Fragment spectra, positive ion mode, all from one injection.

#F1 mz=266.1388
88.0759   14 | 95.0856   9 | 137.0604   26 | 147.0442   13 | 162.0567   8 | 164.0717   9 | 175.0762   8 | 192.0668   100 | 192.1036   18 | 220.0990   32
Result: Best ion formula, uncertain: C14H20NO4+. This ion alone may not settle the call. tR 4.0 min.

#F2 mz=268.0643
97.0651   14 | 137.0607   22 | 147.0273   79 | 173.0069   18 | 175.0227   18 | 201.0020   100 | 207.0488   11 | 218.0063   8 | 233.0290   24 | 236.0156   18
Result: Fragments with one fitting formula: 97.0651 C6H9O+. No confident formula. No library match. tR 4.0 min.

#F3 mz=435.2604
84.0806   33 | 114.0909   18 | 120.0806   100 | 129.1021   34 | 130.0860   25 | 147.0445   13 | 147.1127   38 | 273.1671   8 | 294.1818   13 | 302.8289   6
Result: C22H35N4O5+; most likely C22H34N4O5 as [M+H]+. No structure assigned. tR 4.4 min.
Possible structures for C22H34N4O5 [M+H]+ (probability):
  CC(=O)NC(C(=O)NC(Cc1ccccc1)C(=O)NC(CCCCN)C(=O)O)C(C)C (in silico): 0.09
  CC(C)CC(NC=O)C(=O)NC(Cc1ccccc1)C(=O)NC(CCCCN)C(=O)O (in silico): 0.04
  CC(=O)NC(Cc1ccccc1)C(=O)NC(C(=O)NC(CCCCN)C(=O)O)C(C)C (in silico): 0.03
  other: 0.84
Peaks:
  147.1127: C6H15N2O2+
  147.0445: C9H7O2+
  130.0860: C6H12NO2+
  129.1021: C6H13N2O+
  120.0806: C8H10N+
  114.0909: C6H12NO+
  84.0806: C5H10N+

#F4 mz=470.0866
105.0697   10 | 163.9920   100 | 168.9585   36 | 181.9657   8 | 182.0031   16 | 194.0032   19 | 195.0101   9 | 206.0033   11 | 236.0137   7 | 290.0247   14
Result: Fragments with one fitting formula: 105.0697 C8H9+. Tentative formulas, best first: C18H20N3O10S+, score 0.16. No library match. tR 4.4 min.

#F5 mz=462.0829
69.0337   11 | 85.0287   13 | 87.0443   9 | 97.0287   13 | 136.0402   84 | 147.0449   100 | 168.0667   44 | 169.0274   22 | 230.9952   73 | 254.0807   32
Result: Fragments with one fitting formula: 97.0287 C5H5O2+, 87.0443 C4H7O2+, 85.0287 C4H5O2+, 69.0337 C4H5O+. No confident formula. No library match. tR 4.7 min.

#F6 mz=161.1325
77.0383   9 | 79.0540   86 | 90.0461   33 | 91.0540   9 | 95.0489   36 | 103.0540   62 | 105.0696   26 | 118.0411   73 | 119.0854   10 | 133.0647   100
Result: Ion formula C12H17+; adduct and structure open. tR 4.7 min.
Peaks:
  119.0854: C9H11+ (C3H6 lost)
  105.0696: C8H9+ (C4H8 lost)
  103.0540: C8H7+ (C4H10 lost)
  91.0540: C7H7+ (C5H10 lost)
  90.0461: C7H6+•
  79.0540: C6H7+ (C6H10 lost)
  77.0383: C6H5+ (C6H12 lost)

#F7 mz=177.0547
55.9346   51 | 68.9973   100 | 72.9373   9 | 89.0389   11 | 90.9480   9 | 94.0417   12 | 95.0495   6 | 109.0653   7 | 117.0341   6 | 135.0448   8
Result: C10H9O3+; most likely C10H8O3 as [M+H]+. No structure assigned. tR 4.9 min.
Peaks:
  135.0448: C8H7O2+ (C2H2O lost)
  117.0341: C8H5O+ (C2H4O2 lost)
  95.0495: C6H7O+ (C4H2O2 lost)
  94.0417: C6H6O+•
  89.0389: C7H5+ (C3H4O3 lost)
  68.9973: C3HO2+

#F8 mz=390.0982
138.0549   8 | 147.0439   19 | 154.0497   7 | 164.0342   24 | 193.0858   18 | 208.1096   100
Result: Fragments with one fitting formula: 154.0497 C7H8NO3+, 138.0549 C7H8NO2+. No confident formula. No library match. tR 5.0 min.

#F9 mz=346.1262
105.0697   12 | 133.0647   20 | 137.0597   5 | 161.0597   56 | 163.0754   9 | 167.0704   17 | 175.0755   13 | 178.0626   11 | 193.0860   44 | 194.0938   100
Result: Best ion formula, uncertain: C16H21NNaO6+. This ion alone may not settle the call. tR 5.1 min.
Peaks:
  194.0938: C12H13NNa+
  193.0860: C11H13O3+
  178.0626: C11H9NNa+
  175.0755: C11H11O2+
  167.0704: C9H11O3+
  163.0754: C10H11O2+
  161.0597: C10H9O2+
  137.0597: C8H9O2+
  133.0647: C9H9O+
  105.0697: C8H9+

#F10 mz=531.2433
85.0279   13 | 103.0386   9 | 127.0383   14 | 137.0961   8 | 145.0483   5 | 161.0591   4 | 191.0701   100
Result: Ion formula C25H39O12+; adduct and structure open. This scan alone may not settle the call. tR 5.2 min.
Peaks:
  191.0701: C11H11O3+
  161.0591: C10H9O2+
  145.0483: C6H9O4+
  137.0961: C9H13O+
  127.0383: C6H7O3+
  103.0386: C4H7O3+
  85.0279: C4H5O2+

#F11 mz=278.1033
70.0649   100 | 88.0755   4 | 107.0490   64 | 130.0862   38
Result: Best ion formula, uncertain: C14H16NO5+. This scan alone may not settle the call. tR 5.3 min.
Peaks:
  130.0862: C6H12NO2+
  107.0490: C7H7O+
  88.0755: C4H10NO+
  70.0649: C4H8N+

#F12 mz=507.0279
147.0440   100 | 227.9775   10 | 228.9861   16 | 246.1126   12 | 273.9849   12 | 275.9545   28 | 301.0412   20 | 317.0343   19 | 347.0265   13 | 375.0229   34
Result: No confident formula. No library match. tR 5.3 min.

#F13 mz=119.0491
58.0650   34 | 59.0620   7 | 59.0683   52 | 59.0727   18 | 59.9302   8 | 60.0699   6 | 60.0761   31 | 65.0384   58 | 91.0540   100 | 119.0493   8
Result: Ion formula C8H7O+; adduct and structure open. tR 5.4 min.
Possible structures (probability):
  Phenylacetic acid, O=C(O)Cc1ccccc1 as [M+H-H2O]+: 0.30
  Benzofuran, c1ccc2occc2c1 as [M+H]+: 0.14
  other: 0.56
Peaks:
  119.0493: C8H7O+ (precursor)
  91.0540: C7H7+ (CO lost)
  65.0384: C5H5+ (C3H2O lost)

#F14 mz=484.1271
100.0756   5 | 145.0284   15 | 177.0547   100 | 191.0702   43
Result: Tentative formulas, best first: C21H26NO10S+, score 0.45; C24H23ClN3O6+, score 0.08. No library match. tR 5.4 min.

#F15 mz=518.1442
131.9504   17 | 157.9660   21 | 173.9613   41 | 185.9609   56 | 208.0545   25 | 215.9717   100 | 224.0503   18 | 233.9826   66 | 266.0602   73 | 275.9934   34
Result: No confident formula. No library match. tR 5.4 min.

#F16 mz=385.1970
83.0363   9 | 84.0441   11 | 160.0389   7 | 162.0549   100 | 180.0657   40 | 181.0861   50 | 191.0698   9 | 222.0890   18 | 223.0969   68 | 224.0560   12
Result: Best ion formula, uncertain: C18H29N2O7+. This ion alone may not settle the call. tR 5.4 min.
Peaks:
  223.0969: C12H15O4+
  222.0890: C12H14O4+•
  191.0698: C11H11O3+
  181.0861: C10H13O3+
  180.0657: C9H10NO3+
  162.0549: C9H8NO2+
  160.0389: C9H6NO2+
  84.0441: C4H6NO+

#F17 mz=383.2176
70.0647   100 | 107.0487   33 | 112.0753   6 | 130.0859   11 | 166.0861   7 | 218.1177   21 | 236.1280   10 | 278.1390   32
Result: Tentative formulas, best first: C19H31N2O6+, score 0.86. If C19H31N2O6+: assigned ions: 278.1390 C15H20NO4+, 236.1280 C13H18NO3+, 218.1177 C13H16NO2+, 166.0861 C9H12NO2+, 130.0859 C6H12NO2+, 112.0753 C6H10NO+, 107.0487 C7H7O+, 70.0647 C4H8N+. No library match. tR 5.5 min.

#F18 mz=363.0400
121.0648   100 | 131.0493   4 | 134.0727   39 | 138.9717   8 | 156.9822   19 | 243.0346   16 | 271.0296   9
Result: Fragments with one fitting formula: 121.0648 C8H9O+. Tentative formulas, best first: C14H11N4O6S+, score 0.09. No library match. tR 5.6 min.

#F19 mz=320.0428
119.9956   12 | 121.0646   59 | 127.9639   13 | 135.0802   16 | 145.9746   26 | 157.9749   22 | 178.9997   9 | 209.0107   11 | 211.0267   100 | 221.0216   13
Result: Fragments with one fitting formula: 135.0802 C9H11O+, 121.0646 C8H9O+. No confident formula. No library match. tR 5.6 min.

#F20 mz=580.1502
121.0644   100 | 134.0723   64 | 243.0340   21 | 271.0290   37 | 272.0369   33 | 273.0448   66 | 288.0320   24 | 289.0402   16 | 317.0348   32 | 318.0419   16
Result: Fragments with one fitting formula: 121.0644 C8H9O+. No confident formula. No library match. tR 5.6 min.

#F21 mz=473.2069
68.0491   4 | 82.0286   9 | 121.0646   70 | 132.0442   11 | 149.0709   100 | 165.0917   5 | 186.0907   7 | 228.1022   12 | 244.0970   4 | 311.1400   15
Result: Fragments with one fitting formula: 121.0646 C8H9O+, 82.0286 C4H4NO+. No confident formula. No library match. tR 5.6 min.

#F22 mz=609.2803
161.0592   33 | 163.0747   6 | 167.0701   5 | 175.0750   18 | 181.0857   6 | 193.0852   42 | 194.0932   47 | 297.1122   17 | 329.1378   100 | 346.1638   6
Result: Tentative formulas, best first: C33H41N2O9+, score 0.25. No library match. tR 5.6 min.

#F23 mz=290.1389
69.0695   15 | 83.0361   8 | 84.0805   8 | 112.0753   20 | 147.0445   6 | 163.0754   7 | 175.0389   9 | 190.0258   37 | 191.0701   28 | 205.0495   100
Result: [M+H]+ of C16H19NO4; a weak lead is COc1cc2c(cc1C=CC(=O)N1CCCCC1)OCO2 or something close to it. tR 5.6 min.
Possible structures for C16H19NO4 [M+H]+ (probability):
  COc1cc2c(cc1C=CC(=O)N1CCCCC1)OCO2: 0.40
  COc1cc(C=CC(=O)N2CCCCC2)cc2c1OCO2: 0.04
  other: 0.56
Peaks:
  205.0495: C11H9O4+ (C5H11N lost)
  191.0701: C11H11O3+ (C5H9NO lost)
  190.0258: C10H6O4+•
  175.0389: C10H7O3+
  163.0754: C10H11O2+
  147.0445: C9H7O2+
  112.0753: C6H10NO+
  84.0805: C5H10N+
  69.0695: C5H9+

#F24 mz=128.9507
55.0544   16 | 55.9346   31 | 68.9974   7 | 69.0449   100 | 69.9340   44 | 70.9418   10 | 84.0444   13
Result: Best ion formula, uncertain: C2H3Cl2O2+. This spectrum alone may not be enough to confirm it. Some main peaks are unassigned, so the spectrum may be mixed. tR 5.6 min.

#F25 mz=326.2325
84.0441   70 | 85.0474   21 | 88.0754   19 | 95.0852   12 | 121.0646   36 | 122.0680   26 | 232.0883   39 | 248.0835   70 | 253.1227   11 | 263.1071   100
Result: Best ion formula, uncertain: C18H32NO4+. Some main peaks are unassigned, so the spectrum may be mixed. tR 5.7 min.

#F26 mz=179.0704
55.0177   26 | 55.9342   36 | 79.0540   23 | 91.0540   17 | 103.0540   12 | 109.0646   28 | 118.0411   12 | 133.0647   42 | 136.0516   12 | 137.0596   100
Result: C10H11O3+; most likely C10H10O3 as [M+H]+. No structure assigned. tR 5.9 min.
Peaks:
  137.0596: C8H9O2+ (C2H2O lost)
  136.0516: C8H8O2+•
  133.0647: C9H9O+ (CH2O2 lost)
  118.0411: C8H6O+•
  109.0646: C7H9O+ (C3H2O2 lost)
  103.0540: C8H7+ (C2H4O3 lost)
  91.0540: C7H7+ (C3H4O3 lost)
  79.0540: C6H7+
  55.0177: C3H3O+

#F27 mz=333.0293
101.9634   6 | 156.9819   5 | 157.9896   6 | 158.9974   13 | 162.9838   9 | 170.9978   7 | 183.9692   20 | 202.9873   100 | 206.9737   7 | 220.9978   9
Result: Reads as inorganic or metal-containing ion. tR 6.0 min.

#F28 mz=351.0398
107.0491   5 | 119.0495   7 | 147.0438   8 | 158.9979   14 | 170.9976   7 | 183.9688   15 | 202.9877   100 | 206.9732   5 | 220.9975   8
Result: Tentative formulas, best first: C13H11N4O6S+, score 0.51. Top candidate: [M+H]+ of C13H10N4O6S. If C13H11N4O6S+: fragment formulas: 220.9975 C4H5N4O5S+, 170.9976 C4H3N4O2S+, 147.0438 C9H7O2+, 119.0495 C8H7O+, 107.0491 C7H7O+. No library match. tR 6.0 min.

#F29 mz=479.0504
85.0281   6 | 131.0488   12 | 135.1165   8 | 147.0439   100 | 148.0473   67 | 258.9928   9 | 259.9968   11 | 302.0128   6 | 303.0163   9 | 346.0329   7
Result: Fragments with one fitting formula: 135.1165 C10H15+, 85.0281 C4H5O2+. No confident formula. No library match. tR 6.1 min.

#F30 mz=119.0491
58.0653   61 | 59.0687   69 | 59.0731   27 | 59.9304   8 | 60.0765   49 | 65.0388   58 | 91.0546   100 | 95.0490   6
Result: Ion formula C8H7O+; adduct and structure open. Some main peaks are unassigned, so the spectrum may be mixed. tR 6.2 min.

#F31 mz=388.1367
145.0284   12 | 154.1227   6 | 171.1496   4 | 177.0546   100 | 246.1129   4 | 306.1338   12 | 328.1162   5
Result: Best ion formula, uncertain: C18H23NNaO7+. This ion alone may not settle the call. tR 6.2 min.
Peaks:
  306.1338: C16H20NO5+ (C2H3NaO2 lost)
  246.1129: C14H16NO3+
  177.0546: C10H9O3+
  154.1227: C9H16NO+
  145.0284: C9H5O2+

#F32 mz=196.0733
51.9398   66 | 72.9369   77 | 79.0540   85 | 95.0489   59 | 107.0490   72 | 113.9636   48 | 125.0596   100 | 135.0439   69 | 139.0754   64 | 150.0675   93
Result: Losses from the precursor: CH2O2 to 150.0675. Fragments with one fitting formula: 139.0754 C8H11O2+, 125.0596 C7H9O2+, 107.0490 C7H7O+, 95.0489 C6H7O+, 79.0540 C6H7+. Tentative formulas, best first: C6H15NO4P+, score 0.35. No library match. tR 6.2 min.

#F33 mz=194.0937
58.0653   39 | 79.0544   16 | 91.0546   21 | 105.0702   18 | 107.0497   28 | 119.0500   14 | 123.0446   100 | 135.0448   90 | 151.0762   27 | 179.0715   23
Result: Fragments with one fitting formula: 105.0702 C8H9+, 91.0546 C7H7+, 79.0544 C6H7+, 58.0653 C3H8N+. No confident formula. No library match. tR 6.3 min.

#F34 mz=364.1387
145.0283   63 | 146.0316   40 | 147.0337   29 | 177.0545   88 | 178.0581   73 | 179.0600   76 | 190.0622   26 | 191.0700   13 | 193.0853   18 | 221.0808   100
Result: Best ion formula, uncertain: C18H22NO7+. tR 6.4 min.
Peaks:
  221.0808: C12H13O4+
  193.0853: C11H13O3+
  191.0700: C11H11O3+
  190.0622: C11H10O3+•
  177.0545: C10H9O3+
  145.0283: C9H5O2+

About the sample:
Sample origin: Piper
Acquired on: Orbitrap ID-X
Preparation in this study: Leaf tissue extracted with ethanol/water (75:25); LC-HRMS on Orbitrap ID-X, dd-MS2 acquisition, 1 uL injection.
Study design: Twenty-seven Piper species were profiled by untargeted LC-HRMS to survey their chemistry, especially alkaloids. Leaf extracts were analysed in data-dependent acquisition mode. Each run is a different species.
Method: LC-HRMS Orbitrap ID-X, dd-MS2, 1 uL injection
Extract: ethanol/water 75:25
Material: leaf
Title: Piper Plants LC-HRMS Screening
